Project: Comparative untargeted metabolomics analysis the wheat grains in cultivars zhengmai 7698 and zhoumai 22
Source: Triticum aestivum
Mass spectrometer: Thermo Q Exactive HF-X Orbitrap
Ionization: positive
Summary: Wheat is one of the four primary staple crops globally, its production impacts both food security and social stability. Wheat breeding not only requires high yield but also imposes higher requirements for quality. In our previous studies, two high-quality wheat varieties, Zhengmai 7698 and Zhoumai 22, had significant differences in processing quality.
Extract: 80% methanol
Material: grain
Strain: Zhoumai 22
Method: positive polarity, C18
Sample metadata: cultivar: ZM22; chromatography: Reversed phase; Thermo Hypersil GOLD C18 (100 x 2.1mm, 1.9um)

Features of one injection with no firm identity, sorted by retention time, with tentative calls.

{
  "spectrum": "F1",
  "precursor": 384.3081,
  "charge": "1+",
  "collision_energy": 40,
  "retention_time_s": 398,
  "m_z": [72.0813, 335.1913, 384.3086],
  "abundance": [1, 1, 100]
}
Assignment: The ion is C20H43NNaO4+. This ion alone may not settle the call.

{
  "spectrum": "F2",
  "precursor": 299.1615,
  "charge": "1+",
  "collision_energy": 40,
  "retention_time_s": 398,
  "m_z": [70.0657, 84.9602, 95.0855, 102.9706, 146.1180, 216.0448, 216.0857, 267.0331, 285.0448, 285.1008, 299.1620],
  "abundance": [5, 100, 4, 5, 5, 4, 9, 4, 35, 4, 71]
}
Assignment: The ion is C17H24NaO3+. This ion alone may not settle the call. Some main peaks are unassigned, so the spectrum may be mixed.

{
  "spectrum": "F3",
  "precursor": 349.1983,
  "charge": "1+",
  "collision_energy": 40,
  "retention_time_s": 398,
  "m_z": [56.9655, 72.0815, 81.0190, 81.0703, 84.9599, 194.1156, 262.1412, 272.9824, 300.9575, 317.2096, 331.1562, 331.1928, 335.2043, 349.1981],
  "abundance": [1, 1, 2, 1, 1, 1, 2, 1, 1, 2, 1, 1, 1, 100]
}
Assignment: Ion formula probably C18H30NaO5+. This ion alone may not settle the call.

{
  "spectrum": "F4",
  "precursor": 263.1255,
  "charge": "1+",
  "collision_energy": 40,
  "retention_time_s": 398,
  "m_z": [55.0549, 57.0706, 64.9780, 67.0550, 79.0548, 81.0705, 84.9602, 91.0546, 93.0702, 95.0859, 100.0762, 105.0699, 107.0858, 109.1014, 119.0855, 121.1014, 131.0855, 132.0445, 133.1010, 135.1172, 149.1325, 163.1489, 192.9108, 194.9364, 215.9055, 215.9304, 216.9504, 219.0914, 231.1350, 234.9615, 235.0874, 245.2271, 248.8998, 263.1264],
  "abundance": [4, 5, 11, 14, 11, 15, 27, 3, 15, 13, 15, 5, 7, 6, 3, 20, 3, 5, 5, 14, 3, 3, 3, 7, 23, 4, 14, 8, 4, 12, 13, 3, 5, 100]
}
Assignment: Small ions: 163.1489 C12H19+, 149.1325 C11H17+, 135.1172 C10H15+, 133.1010 C10H13+, 121.1014 C9H13+, 119.0855 C9H11+, 109.1014 C8H13+, 107.0858 C8H11+, 105.0699 C8H9+, 100.0762 C5H10NO+, 95.0859 C7H11+, 93.0702 C7H9+, 91.0546 C7H7+, 81.0705 C6H9+, 79.0548 C6H7+, 67.0550 C5H7+, 57.0706 C4H9+, 55.0549 C4H7+. The spectrum may be mixed.

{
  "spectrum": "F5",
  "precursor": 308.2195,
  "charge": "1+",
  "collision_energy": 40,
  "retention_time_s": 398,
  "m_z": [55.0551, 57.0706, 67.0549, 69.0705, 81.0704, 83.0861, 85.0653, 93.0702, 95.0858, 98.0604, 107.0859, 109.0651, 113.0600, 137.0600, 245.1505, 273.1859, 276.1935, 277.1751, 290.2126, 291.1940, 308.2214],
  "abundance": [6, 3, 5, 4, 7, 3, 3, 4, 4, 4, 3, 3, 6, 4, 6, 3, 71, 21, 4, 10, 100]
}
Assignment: Ion formula probably C16H31NNaO3+. This ion alone may not settle the call. Estimated probability 0.85.
Annotated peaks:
- 55.0551 C4H7+
- 57.0706 C4H9+
- 67.0549 C5H7+
- 69.0705 C5H9+
- 81.0704 C6H9+
- 83.0861 C6H11+
- 85.0653 C5H9O+
- 93.0702 C7H9+
- 95.0858 C7H11+
- 98.0604 C5H8NO+
- 107.0859 C8H11+
- 109.0651 C7H9O+
- 113.0600 C6H9O2+
- 137.0600 C8H9O2+
- 276.1935 C15H27NNaO2+ (loss of CH4O)
- 291.1940 C16H28NaO3+ (loss of NH3)
- 308.2214 C16H31NNaO3+ (precursor)

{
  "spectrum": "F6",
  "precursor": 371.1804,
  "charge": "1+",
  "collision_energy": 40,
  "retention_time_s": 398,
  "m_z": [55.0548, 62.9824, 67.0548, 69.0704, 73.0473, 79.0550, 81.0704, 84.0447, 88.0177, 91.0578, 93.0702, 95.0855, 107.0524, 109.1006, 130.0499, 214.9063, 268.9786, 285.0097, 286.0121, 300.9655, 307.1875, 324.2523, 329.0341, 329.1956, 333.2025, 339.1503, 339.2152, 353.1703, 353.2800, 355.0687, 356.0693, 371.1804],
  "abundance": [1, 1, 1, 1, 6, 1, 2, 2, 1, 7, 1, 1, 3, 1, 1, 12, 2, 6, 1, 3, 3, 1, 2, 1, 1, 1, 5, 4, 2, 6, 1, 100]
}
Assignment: Likely metal adduct ion. Estimated probability 0.81.

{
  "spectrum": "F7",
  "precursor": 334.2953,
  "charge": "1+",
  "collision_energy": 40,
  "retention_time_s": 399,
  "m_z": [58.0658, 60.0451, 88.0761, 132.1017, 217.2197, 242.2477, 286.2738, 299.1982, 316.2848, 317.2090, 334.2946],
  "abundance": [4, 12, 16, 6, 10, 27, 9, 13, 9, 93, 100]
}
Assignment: Ion formula probably C18H40NO4+. The spectrum may be mixed.

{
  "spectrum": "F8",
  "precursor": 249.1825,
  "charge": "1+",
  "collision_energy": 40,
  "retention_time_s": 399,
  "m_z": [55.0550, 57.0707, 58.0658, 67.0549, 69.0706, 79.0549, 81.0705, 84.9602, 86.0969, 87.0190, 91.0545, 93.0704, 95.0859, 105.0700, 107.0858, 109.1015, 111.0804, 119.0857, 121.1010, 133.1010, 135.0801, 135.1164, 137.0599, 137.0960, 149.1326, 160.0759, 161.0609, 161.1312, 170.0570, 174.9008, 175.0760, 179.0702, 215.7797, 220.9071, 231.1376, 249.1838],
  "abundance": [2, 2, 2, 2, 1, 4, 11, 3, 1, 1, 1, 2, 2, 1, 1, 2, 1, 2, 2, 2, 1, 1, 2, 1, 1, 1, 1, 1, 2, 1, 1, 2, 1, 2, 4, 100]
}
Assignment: Small ions: 109.1015 C8H13+, 95.0859 C7H11+, 86.0969 C5H12N+, 81.0705 C6H9+, 69.0706 C5H9+, 67.0549 C5H7+, 58.0658 C3H8N+, 57.0707 C4H9+, 55.0550 C4H7+. The spectrum may be mixed.
